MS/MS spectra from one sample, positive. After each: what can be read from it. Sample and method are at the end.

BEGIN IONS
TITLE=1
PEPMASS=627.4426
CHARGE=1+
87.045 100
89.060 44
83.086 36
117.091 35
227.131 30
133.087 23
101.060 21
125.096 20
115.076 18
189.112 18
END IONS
Best ion formula, uncertain: C30H63N2O11+. Another ion of the same compound would help confirm this. Observed at 304 s.
Peaks:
227.131 C15H17NO+•
189.112 C9H17O4+
125.096 C8H13O+
117.091 C6H13O2+
115.076 C6H11O2+
101.060 C5H9O2+
89.060 C4H9O2+
87.045 C4H7O2+
83.086 C6H11+

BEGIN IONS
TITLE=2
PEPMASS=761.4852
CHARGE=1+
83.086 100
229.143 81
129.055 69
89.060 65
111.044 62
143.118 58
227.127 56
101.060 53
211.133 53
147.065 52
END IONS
Low-mass fragments fit 111.044 C6H7O2+, 101.060 C5H9O2+, 89.060 C4H9O2+, 83.086 C6H11+. Possible markers: 89.060 (polyethylene glycol unit). No confident formula. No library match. Observed at 306 s.

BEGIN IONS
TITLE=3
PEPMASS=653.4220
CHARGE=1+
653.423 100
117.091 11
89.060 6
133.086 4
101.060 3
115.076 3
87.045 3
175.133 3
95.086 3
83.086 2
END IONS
Low-mass fragments fit 117.091 C6H13O2+, 115.076 C6H11O2+, 101.060 C5H9O2+, 95.086 C7H11+, 89.060 C4H9O2+, 87.045 C4H7O2+, 83.086 C6H11+. Possible markers: 89.060 (polyethylene glycol unit). Ranked ion formulas (unconfirmed): C31H61N2O12+, score 0.13. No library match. Observed at 331 s.

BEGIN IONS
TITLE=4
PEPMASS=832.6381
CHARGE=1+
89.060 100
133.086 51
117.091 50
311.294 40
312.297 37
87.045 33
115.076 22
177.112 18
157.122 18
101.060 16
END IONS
Tentatively CCCCCCCCCCCCCCCCOCCOCCOCCOCCOCCOCCOCCOCCOCCOCCOCCOCCOCCO or a related isomer (C42H86O14, [M+NH4]+). Likely class: Organooxygen compounds. A better scan would help confirm this. Observed at 361 s.
Peaks:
311.294 C20H39O2+
157.122 C9H17O2+
117.091 C6H13O2+
115.076 C6H11O2+
101.060 C5H9O2+
89.060 C4H9O2+
87.045 C4H7O2+

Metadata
Listed for the study as a whole: Homo sapiens, environmental samples
MS platform: Orbitrap (Q-Exactive)
Study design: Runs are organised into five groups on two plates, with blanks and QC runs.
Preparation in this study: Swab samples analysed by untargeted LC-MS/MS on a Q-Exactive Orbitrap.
Run details: material: swab
MassIVE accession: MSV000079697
